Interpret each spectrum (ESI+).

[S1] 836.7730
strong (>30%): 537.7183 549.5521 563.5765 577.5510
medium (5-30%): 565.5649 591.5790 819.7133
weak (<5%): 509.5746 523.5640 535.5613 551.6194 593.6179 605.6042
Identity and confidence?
Tentative composition C52H102NO6+. RT 27.9 min.

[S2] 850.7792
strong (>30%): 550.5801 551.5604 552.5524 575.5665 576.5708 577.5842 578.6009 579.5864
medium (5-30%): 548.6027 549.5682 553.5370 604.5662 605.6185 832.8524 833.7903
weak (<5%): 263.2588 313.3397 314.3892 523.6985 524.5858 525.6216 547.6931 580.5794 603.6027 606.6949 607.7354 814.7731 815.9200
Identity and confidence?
Tentative composition C53H102NO6+. What was isolated is the M+2 isotope of that ion. RT 27.9 min.

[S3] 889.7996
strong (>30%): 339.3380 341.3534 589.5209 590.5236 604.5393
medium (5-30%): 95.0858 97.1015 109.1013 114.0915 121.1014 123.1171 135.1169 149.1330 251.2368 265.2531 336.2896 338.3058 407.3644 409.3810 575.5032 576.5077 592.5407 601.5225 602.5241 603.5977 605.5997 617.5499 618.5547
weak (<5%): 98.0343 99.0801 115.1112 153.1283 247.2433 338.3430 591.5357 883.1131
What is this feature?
Tentative composition C55H105N2O6+. Another ion of the same compound would help confirm this. RT 27.9 min.
Annotated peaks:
  95.0858: C7H11+
  97.1015: C7H13+
  109.1013: C8H13+
  114.0915: C6H12NO+
  121.1014: C9H13+
  123.1171: C9H15+
  135.1169: C10H15+
  149.1330: C11H17+
  153.1283: C10H17O+
  265.2531: C18H33O+
  338.3058: C21H40NO2+
  338.3430: C22H44NO+
  339.3380: C21H43N2O+
  341.3534: C21H45N2O+
  407.3644: C25H47N2O2+
  409.3810: C25H49N2O2+
  575.5032: C32H67N2O6+
  589.5209: C38H69O4+
  601.5225: C39H69O4+
  617.5499: C35H73N2O6+

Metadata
Source: Homo sapiens
MS platform: LTQ Orbitrap Velos
Preparation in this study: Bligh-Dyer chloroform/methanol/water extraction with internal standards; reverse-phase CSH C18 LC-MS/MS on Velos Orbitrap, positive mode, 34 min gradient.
Treatment: viral protein orf6 plasmid
Strain: HEK293T
Material: cells
Time: 48 h
Data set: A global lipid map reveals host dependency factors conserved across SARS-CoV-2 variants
